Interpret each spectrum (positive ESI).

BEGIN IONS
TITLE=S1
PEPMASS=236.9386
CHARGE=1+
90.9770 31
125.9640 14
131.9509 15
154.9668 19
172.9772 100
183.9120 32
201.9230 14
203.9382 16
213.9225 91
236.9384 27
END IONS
Likely inorganic or metal-containing ion. Observed at 5.6 min.

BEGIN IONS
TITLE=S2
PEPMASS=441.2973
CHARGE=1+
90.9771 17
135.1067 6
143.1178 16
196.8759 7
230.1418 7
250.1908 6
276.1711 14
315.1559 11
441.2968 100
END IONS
Tentative composition C26H42NaO4+. This scan alone may not settle the call. Observed at 5.7 min.

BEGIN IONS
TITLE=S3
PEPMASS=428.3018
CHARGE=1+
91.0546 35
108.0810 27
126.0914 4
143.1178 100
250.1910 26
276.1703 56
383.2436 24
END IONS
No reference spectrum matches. Ranked ion formulas (unconfirmed): C24H38N5O2+ (100% of fragment height). If right, neutral C24H37N5O2, [M+H]+. Neutral losses: C2H7N to 383.2436. Low-mass fragments fit 143.1178 C7H15N2O+, 108.0810 C7H10N+, 91.0546 C7H7+. Commonly read as 91.0546 (benzyl or tropylium), though other structures fit. Observed at 5.7 min.

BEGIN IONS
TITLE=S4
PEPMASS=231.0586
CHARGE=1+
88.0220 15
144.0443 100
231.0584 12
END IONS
Tentatively 3-(4,5-dihydro-1,3-thiazole-2-carbonyl)-1H-indole, O=C(C1=NCCS1)c1c[nH]c2ccccc12 (C12H10N2OS, [M+H]+). Class: Indoles and derivatives. Observed at 5.7 min.
Structure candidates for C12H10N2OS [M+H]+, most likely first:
- 56% 3-(4,5-dihydro-1,3-thiazole-2-carbonyl)-1H-indole, O=C(C1=NCCS1)c1c[nH]c2ccccc12
- 44% other

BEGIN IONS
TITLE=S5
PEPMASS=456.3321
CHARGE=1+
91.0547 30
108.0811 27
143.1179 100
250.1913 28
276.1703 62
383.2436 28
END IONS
Tentative composition C25H46NO6+. Another ion of the same compound would help confirm this. Some main peaks are unassigned, so the spectrum may be mixed. Observed at 5.7 min.

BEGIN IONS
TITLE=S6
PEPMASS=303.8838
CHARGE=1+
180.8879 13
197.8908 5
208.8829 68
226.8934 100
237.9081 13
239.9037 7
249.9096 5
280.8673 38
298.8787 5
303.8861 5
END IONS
Likely inorganic or metal-containing ion. Observed at 5.7 min.

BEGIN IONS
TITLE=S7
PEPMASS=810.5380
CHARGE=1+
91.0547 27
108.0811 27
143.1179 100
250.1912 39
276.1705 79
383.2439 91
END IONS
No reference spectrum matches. No formula scored well. Low-mass fragments fit 143.1179 C7H15N2O+, 108.0811 C7H10N+, 91.0547 C7H7+. Commonly read as 91.0547 (benzyl or tropylium), though other structures fit. Observed at 5.7 min.

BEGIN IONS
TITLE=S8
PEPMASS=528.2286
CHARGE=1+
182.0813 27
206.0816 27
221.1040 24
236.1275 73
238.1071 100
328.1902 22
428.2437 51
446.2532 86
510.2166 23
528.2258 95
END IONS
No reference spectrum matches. Ranked ion formulas (unconfirmed): C25H40NO7P2+ (100% of fragment height). Observed at 5.8 min.

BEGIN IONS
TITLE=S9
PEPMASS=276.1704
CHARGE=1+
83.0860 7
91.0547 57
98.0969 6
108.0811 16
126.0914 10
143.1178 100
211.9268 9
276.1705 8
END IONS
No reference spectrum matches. Ranked ion formulas (unconfirmed): C15H22N3O2+ (69% of fragment height). If right, neutral C15H21N3O2, [M+H]+. Assuming C15H22N3O2+: fragments: 143.1178 C7H15N2O+, 108.0811 C7H10N+, 91.0547 C7H7+. Observed at 5.8 min.

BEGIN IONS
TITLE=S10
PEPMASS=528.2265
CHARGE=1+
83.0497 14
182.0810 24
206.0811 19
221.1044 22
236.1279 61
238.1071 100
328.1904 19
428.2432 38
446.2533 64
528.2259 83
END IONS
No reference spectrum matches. Ranked ion formulas (unconfirmed): C25H38NO9S+ (100% of fragment height). If right, neutral C25H37NO9S, [M+H]+. Low-mass fragments fit 83.0497 C5H7O+. Observed at 5.8 min.

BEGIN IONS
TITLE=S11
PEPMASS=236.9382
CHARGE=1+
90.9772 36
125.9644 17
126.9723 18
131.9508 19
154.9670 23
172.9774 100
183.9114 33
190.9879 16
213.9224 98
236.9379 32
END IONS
Likely inorganic or metal-containing ion. Observed at 5.8 min.

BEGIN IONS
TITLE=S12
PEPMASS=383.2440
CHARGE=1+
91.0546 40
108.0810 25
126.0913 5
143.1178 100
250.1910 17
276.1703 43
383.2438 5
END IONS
Likely 1-benzyl-3-[6-(benzylcarbamoylamino)hexyl]urea, O=C(NCCCCCCNC(=O)NCc1ccccc1)NCc1ccccc1 (C22H30N4O2, [M+H]+). Class: Benzene and substituted derivatives. Observed at 5.8 min.
Structure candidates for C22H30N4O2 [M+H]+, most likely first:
- 74% 1-benzyl-3-[6-(benzylcarbamoylamino)hexyl]urea, O=C(NCCCCCCNC(=O)NCc1ccccc1)NCc1ccccc1
- 26% other

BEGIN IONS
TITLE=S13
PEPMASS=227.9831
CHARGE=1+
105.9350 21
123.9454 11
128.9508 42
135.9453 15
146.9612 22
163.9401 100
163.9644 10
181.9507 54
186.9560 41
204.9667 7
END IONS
Likely inorganic or metal-containing ion. Observed at 5.8 min.

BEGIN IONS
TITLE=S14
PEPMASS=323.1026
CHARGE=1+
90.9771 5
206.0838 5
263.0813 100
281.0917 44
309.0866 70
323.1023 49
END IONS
Fragments: 309.0866 C17H13N2O4+, 263.0813 C16H11N2O2+. Tentatively COC(=O)c1cc2c([nH]c3ccccc32)c(-c2ccc(CO)o2)n1 (C18H14N2O4, [M+H]+). Observed at 5.8 min.
Structure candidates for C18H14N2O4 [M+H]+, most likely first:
- 64% COC(=O)c1cc2c([nH]c3ccccc32)c(-c2ccc(CO)o2)n1
- 36% other

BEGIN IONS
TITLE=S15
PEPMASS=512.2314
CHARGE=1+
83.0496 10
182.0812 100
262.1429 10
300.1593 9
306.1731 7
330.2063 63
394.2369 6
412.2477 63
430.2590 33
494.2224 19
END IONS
Tentative composition C25H38NO8S+. Observed at 5.9 min.

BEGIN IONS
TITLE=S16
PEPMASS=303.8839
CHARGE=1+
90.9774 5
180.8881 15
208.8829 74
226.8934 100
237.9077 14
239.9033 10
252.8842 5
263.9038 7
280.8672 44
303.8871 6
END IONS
Likely inorganic or metal-containing ion. Observed at 5.9 min.

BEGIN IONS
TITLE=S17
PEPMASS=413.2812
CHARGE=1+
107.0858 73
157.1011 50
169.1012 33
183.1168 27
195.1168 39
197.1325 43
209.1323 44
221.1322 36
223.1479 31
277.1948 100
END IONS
Tentative composition C25H37N2O3+. Observed at 5.9 min.

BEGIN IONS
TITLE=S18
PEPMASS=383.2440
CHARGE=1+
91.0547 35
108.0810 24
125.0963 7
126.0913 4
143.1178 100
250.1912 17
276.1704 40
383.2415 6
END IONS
Likely 1-benzyl-3-[6-(benzylcarbamoylamino)hexyl]urea, O=C(NCCCCCCNC(=O)NCc1ccccc1)NCc1ccccc1 (C22H30N4O2, [M+H]+). Class: Benzene and substituted derivatives. Observed at 5.9 min.
Structure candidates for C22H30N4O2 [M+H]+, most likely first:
- 74% 1-benzyl-3-[6-(benzylcarbamoylamino)hexyl]urea, O=C(NCCCCCCNC(=O)NCc1ccccc1)NCc1ccccc1
- 26% other

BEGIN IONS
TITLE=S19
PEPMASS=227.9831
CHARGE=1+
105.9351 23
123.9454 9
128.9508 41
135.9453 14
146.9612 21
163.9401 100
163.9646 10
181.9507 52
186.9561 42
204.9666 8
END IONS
Likely inorganic or metal-containing ion. Observed at 5.9 min.

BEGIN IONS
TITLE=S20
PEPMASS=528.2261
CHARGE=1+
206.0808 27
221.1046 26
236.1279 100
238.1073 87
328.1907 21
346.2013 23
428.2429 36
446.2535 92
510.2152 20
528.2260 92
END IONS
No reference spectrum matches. Ranked ion formulas (unconfirmed): C25H38NO9S+ (96% of fragment height). If right, neutral C25H37NO9S, [M+H]+. Neutral losses: H2O to 510.2152. Observed at 6.0 min.

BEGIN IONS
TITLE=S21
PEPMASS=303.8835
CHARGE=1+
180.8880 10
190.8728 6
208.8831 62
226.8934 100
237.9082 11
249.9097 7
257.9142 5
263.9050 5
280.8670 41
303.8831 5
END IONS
Likely inorganic or metal-containing ion. Observed at 6.0 min.

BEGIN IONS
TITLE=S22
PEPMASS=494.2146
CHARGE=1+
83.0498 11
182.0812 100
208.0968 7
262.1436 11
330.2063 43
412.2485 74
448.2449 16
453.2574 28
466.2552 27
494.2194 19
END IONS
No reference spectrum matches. No formula scored well. Low-mass fragments fit 83.0498 C5H7O+. Observed at 6.0 min.

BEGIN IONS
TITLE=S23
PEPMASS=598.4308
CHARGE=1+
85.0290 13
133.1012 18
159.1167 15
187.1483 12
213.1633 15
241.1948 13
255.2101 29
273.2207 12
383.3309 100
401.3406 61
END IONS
Peaks explained: 401.3406 C27H45O2+, 255.2101 C19H27+, 133.1012 C10H13+. Likely formula C33H56O8 ([M+NH4]+, ion C33H60NO8+). Class: Steroids and steroid derivatives. Observed at 6.0 min.

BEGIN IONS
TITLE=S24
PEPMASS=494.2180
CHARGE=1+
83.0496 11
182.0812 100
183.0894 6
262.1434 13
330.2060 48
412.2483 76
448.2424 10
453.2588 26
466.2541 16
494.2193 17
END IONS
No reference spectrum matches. No formula scored well. Low-mass fragments fit 83.0496 C5H7O+. Observed at 6.0 min.

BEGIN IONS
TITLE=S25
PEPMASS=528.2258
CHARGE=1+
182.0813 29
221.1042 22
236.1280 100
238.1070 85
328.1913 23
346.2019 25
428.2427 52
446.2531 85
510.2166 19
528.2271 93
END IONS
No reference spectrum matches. Ranked ion formulas (unconfirmed): C25H38NO9S+ (100% of fragment height). If right, neutral C25H37NO9S, [M+H]+. Neutral losses: H2O to 510.2166. Observed at 6.1 min.

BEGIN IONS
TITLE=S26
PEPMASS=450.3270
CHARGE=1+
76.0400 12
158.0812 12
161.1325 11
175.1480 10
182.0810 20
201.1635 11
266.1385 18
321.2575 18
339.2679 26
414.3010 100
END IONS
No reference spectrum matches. No formula scored well. Low-mass fragments fit 161.1325 C12H17+, 158.0812 C7H12NO3+, 76.0400 C2H6NO2+. Observed at 6.1 min.

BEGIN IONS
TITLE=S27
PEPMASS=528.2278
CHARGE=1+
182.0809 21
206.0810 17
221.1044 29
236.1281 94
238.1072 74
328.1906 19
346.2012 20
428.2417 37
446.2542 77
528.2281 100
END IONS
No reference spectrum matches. Ranked ion formulas (unconfirmed): C25H38NO9S+ (92% of fragment height). Observed at 6.1 min.

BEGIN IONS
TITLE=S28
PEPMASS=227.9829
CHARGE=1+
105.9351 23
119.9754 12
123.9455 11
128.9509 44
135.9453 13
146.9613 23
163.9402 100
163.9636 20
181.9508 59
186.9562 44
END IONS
Likely inorganic or metal-containing ion. Observed at 6.1 min.

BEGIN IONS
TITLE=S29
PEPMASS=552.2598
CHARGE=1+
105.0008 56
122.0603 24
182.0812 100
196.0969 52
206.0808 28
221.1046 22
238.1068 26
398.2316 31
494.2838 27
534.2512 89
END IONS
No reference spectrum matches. Ranked ion formulas (unconfirmed): C26H43NNaO8S+ (100% of fragment height). If right, neutral C26H43NO8S, [M+Na]+. Neutral losses: H2O to 534.2512. Low-mass fragments fit 122.0603 C7H8NO+. Observed at 6.1 min.

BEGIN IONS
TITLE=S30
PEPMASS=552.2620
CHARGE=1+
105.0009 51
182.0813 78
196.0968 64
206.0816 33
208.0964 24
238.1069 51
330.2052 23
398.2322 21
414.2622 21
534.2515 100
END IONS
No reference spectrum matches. Ranked ion formulas (unconfirmed): C28H42NO8S+ (93% of fragment height); C26H43NNaO8S+ (93% of fragment height). Neutral losses: H2O to 534.2515. Observed at 6.1 min.

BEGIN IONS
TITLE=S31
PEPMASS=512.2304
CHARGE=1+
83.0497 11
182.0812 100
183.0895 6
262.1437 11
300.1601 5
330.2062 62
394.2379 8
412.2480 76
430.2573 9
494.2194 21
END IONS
Fragment formulas: 412.2480 C25H34NO4+, 330.2062 C20H28NO3+, 182.0812 C9H12NO3+. Tentative composition C25H38NO8S+. Observed at 6.1 min.

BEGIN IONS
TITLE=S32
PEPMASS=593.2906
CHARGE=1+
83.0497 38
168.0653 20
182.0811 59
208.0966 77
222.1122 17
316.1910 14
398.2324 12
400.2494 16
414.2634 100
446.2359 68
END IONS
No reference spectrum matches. Ranked ion formulas (unconfirmed): C26H45N2O13+ (92% of fragment height). Low-mass fragments fit 83.0497 C5H7O+. Observed at 6.2 min.

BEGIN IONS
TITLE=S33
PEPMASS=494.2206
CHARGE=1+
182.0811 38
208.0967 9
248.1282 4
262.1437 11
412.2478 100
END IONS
Tentative composition C25H36NO7S+. Another ion of the same compound would help confirm this. Observed at 6.2 min.

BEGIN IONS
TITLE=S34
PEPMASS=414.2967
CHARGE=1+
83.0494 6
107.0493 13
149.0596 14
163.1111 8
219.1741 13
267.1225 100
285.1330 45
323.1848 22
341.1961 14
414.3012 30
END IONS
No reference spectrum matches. Ranked ion formulas (unconfirmed): C21H40N3O5+ (70% of fragment height). Low-mass fragments fit 107.0493 C7H7O+, 83.0494 C5H7O+. Observed at 6.2 min.

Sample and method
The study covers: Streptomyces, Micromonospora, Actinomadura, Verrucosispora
Mass spectrometer: Q Exactive
Time: 7 days
Method: Q Exactive, C18, positive mode
Medium: medium A1
Material: bacterial culture crude extract
Strain: PTE-061
Extract: ethyl acetate
Data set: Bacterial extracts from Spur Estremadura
